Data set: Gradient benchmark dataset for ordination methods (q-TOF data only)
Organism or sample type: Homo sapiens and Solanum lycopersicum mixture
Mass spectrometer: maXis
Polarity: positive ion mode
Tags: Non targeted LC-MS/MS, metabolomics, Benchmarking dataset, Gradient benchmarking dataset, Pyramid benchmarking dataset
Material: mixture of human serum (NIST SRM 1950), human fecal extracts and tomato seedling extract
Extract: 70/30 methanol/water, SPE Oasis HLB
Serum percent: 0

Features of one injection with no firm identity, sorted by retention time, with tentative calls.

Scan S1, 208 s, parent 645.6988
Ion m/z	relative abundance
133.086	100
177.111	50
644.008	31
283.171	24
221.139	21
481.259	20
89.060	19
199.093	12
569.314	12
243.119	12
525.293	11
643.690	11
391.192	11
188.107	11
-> Low-mass fragments fit 89.060 C4H9O2+. Possible markers: 89.060 (polyethylene glycol unit). Formula: undetermined. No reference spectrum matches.

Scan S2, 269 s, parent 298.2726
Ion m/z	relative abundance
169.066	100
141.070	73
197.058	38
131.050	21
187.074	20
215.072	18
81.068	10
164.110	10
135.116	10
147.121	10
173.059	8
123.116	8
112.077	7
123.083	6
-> Formula: undetermined. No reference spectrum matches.

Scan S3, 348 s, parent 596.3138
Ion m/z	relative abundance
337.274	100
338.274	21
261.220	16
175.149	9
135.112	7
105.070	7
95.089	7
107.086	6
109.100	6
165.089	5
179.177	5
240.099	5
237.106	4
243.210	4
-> Low-mass fragments fit 107.086 C8H11+, 105.070 C8H9+. Formula: undetermined. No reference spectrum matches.
